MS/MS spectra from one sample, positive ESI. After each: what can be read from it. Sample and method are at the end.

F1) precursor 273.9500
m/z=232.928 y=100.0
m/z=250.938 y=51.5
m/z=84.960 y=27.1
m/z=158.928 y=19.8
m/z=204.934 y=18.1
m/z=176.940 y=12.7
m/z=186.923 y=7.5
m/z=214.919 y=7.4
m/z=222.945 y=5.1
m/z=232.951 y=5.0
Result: Likely inorganic or metal-containing ion. Estimated probability 0.80. RT = 10 s

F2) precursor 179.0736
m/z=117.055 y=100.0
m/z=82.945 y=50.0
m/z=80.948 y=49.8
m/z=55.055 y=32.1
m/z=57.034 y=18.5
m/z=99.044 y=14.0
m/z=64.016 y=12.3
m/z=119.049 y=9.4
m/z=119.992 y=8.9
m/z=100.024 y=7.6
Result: Likely (4-carboxy-3-hydroxybutyl)-dimethylsulfanium, C[S+](C)CCC(O)CC(=O)O (C7H15O3S, [M]+). Likely class: Hydroxy acids and derivatives. Estimated probability 0.78. RT = 17 s.
Structure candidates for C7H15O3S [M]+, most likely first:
(4-carboxy-3-hydroxybutyl)-dimethylsulfanium, C[S+](C)CCC(O)CC(=O)O 78%
other 22%
Peaks:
55.055 C4H7+
57.034 C3H5O+
99.044 C5H7O2+
117.055 C5H9O3+ from *CCC(O)CC(=O)O

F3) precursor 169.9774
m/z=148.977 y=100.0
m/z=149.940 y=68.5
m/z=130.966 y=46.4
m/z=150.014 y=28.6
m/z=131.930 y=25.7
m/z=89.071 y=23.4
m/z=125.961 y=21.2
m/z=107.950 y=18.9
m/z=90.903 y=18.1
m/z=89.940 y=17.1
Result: Likely inorganic or metal-containing ion. Estimated probability 0.80. RT = 9 s

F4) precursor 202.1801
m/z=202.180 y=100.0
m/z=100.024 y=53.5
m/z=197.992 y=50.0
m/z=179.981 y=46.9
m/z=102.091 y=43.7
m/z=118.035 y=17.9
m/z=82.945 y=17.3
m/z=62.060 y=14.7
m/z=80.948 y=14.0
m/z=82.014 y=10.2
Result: Ion formula C11H24NO2+; adduct and structure open. Much of the strong signal is not assigned to this ion. RT = 18 s

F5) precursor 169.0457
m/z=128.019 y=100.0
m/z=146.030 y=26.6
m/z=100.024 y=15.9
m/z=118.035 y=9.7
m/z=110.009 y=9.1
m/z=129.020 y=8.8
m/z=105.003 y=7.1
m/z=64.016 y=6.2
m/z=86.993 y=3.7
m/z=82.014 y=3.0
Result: Likely magnesium adduct ion: MgC5H9N2O3+. Estimated probability 0.93. RT = 15 s

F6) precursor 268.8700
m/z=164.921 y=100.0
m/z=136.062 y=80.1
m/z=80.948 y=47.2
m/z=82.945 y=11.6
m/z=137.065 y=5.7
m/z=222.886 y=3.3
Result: Likely inorganic or metal-containing ion. Estimated probability 0.80. RT = 18 s

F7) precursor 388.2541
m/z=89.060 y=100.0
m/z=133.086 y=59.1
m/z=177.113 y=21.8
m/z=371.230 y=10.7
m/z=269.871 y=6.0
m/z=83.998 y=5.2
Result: Likely Octaethylene glycol, OCCOCCOCCOCCOCCOCCOCCOCCO (C16H34O9, [M+NH4]+). Likely class: Organooxygen compounds. Estimated probability 0.89. RT = 8 s.
Structure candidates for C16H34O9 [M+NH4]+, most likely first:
Octaethylene glycol, OCCOCCOCCOCCOCCOCCOCCOCCO 89%
other 11%
Peaks:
89.060 C4H9O2+ from *CCOCCO
133.086 C6H13O3+ from *CCOCCOCCO
177.113 C8H17O4+ from *CCOCCOCCOCCO
371.230 C16H35O9+

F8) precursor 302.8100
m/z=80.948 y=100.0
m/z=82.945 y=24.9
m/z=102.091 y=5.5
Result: Likely inorganic or metal-containing ion. Estimated probability 0.80. RT = 17 s

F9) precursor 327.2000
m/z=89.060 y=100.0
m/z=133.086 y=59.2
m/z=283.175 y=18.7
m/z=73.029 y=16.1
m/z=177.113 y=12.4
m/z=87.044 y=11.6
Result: Likely heptaethylene glycol, OCCOCCOCCOCCOCCOCCOCCO (C14H30O8, [M+H]+). Likely class: Organooxygen compounds. Estimated probability 0.74. RT = 8 s.
Structure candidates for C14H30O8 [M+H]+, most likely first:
heptaethylene glycol, OCCOCCOCCOCCOCCOCCOCCO 74%
other 26%
Peaks:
73.029 C3H5O2+
87.044 C4H7O2+
89.060 C4H9O2+ from *CCOCCO
133.086 C6H13O3+ from *CCOCCOCCO
177.113 C8H17O4+ from *CCOCCOCCOCCO
283.175 C12H27O7+

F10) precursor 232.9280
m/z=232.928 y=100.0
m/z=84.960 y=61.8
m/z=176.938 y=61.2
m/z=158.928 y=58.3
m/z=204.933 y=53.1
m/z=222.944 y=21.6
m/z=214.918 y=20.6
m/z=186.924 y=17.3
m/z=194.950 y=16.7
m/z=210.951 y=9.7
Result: Likely inorganic or metal-containing ion. Estimated probability 0.80. RT = 10 s

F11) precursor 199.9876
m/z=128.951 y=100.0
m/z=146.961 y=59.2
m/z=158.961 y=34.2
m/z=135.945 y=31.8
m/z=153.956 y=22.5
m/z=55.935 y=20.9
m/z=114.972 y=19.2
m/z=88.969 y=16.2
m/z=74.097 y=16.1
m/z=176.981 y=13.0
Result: Likely inorganic or metal-containing ion. Estimated probability 0.80. RT = 7 s

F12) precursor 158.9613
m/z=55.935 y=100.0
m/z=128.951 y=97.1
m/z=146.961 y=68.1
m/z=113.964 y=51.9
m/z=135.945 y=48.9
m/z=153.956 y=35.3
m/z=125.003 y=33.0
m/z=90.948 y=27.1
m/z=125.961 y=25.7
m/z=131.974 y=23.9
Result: Likely inorganic or metal-containing ion. Estimated probability 0.80. RT = 5 s

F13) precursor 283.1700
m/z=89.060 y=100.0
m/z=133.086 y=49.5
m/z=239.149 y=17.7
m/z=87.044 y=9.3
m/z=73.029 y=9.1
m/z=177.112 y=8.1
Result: By mass alone: 89.060 C4H9O2+, 87.044 C4H7O2+, 73.029 C3H5O2+. Possible markers: 89.060 (polyethylene glycol unit). Formula: undetermined. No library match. RT = 4 s

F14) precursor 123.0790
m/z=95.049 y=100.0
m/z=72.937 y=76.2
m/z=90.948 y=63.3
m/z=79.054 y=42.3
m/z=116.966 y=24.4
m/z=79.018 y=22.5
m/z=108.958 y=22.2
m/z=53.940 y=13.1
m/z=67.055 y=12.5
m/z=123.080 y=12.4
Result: Tentative composition C8H11O+. RT = 2 s

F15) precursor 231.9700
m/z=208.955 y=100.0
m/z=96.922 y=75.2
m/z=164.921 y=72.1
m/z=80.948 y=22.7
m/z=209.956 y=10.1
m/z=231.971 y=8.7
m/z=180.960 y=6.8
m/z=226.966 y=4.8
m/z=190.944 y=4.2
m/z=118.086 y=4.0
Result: Likely inorganic or metal-containing ion. Estimated probability 0.80. RT = 15 s

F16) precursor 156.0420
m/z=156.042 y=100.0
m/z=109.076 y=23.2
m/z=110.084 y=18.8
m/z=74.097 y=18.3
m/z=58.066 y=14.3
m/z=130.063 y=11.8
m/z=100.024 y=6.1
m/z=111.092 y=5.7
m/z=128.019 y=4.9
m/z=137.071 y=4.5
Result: Tentative composition C3H11NO4P+. A better scan would help confirm this. RT = 15 s

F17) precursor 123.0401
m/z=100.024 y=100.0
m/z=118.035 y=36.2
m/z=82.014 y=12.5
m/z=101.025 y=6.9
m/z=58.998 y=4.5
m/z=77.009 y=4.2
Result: Likely magnesium adduct ion: MgC4H7N2O+. Estimated probability 0.89. RT = 14 s

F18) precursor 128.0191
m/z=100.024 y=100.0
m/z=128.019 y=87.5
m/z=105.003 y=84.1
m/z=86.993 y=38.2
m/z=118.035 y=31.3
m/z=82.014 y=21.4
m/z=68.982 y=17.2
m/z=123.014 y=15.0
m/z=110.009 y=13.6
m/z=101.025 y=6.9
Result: Likely magnesium adduct ion: MgC3H6NO3+. Estimated probability 0.73. RT = 13 s

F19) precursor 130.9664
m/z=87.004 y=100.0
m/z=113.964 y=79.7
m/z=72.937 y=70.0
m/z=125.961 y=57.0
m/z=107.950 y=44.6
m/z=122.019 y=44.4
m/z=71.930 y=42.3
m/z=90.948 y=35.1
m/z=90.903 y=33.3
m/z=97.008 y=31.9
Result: Likely iron adduct ion: FeC2H5NO2+. Estimated probability 0.97. RT = 6 s

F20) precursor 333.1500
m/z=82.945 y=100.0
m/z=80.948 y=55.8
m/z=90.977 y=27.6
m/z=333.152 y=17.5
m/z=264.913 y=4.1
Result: Tentative composition C13H26NaO8+. This ion alone may not settle the call. Much of the strong signal is not assigned to this ion. RT = 14 s

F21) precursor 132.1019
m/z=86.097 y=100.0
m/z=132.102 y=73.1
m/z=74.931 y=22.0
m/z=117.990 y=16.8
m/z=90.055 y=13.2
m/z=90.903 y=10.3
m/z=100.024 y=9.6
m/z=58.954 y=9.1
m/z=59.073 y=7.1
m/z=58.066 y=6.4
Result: Ion C6H14NO2+, likely [M+H]+ of C6H13NO2; structure open. Likely class: Carboxylic acids and derivatives. Estimated probability 0.90. RT = 19 s.
Structure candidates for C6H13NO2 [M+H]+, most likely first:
Leucine, CC(C)CC(N)C(=O)O 7%
2-(propylamino)propanoic acid, CCCNC(C)C(=O)O 4%
Isoleucine, CCC(C)C(N)C(=O)O 4%
other 85%
Peaks:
58.066 C3H8N+
86.097 C5H12N+
90.055 C3H8NO2+
132.102 precursor

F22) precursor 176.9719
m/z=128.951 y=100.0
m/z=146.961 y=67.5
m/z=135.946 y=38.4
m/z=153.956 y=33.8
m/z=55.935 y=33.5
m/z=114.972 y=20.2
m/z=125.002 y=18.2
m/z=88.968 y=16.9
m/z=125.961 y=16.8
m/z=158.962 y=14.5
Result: Likely inorganic or metal-containing ion. Estimated probability 0.80. RT = 7 s

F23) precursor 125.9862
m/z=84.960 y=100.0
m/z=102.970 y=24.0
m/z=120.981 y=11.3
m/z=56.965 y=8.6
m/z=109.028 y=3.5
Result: Likely calcium adduct ion: CaC3H4NO2+. Estimated probability 0.65. RT = 5 s

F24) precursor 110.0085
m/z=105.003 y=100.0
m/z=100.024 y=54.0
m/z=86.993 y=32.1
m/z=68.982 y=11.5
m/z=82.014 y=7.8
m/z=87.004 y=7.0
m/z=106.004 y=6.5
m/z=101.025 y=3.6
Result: Likely magnesium adduct ion: MgC3H4NO2+. Estimated probability 0.96. RT = 13 s

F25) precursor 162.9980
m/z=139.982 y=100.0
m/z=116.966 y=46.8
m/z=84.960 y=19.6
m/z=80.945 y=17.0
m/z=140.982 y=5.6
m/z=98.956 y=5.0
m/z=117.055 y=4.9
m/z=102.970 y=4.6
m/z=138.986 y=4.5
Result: Likely inorganic or metal-containing ion. A better scan would help confirm this. Estimated probability 0.78. RT = 6 s

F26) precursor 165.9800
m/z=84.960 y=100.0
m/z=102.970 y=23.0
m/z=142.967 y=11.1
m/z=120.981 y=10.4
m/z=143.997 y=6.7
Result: Likely inorganic or metal-containing ion. Estimated probability 0.80. RT = 8 s

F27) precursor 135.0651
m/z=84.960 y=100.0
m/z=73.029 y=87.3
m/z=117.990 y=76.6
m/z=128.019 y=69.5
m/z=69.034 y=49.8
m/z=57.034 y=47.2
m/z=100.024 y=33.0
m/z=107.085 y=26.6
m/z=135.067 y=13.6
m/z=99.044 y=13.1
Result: Ion C5H11O4+, likely [M+H]+ of C5H10O4; structure open. Much of the strong signal is not assigned to this ion. RT = 13 s

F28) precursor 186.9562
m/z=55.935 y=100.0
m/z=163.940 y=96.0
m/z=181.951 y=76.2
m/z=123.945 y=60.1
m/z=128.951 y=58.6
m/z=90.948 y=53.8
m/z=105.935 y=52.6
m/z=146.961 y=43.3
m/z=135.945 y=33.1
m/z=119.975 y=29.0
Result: Likely inorganic or metal-containing ion. Estimated probability 0.80. RT = 6 s

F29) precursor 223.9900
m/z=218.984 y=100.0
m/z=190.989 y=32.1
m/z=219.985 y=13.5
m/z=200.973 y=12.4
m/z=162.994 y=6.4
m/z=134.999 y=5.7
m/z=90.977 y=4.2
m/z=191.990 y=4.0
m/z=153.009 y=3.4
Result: Likely metal adduct ion. Estimated probability 0.58. RT = 14 s

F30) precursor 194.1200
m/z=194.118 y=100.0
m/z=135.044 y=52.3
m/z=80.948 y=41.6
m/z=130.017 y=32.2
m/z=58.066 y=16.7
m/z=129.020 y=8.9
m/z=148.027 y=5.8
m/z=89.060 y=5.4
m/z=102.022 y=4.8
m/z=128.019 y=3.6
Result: By mass alone: 89.060 C4H9O2+, 58.066 C3H8N+. Formula: undetermined. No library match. RT = 14 s

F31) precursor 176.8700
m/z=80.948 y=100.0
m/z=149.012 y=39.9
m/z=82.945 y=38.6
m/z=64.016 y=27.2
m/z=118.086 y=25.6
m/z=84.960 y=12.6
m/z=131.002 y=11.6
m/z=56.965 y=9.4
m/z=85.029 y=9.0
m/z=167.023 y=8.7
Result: Likely inorganic or metal-containing ion. A better scan would help confirm this. Estimated probability 0.78. RT = 18 s

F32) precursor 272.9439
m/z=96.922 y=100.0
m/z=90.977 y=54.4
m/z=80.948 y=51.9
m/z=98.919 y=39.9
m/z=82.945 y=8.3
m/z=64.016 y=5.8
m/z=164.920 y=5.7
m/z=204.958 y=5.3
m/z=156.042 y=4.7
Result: Likely inorganic or metal-containing ion. Estimated probability 0.80. RT = 15 s

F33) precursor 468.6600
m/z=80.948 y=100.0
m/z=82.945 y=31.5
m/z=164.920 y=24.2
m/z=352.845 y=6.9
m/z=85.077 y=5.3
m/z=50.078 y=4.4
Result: Likely inorganic or metal-containing ion. Estimated probability 0.80. RT = 18 s

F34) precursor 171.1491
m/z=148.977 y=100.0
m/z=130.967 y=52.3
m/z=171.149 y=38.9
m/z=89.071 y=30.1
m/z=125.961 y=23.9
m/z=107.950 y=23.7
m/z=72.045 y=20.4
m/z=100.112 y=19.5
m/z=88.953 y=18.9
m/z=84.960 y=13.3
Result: Tentative composition C9H19N2O+. Much of the strong signal is not assigned to this ion. RT = 7 s

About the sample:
Source given for the study: environmental samples
Mass spectrometer: Q Exactive
Preparation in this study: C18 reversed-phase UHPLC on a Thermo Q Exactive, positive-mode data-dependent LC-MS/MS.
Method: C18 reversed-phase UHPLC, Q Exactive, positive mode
Title: EMP 500 Metabolomics
Tags: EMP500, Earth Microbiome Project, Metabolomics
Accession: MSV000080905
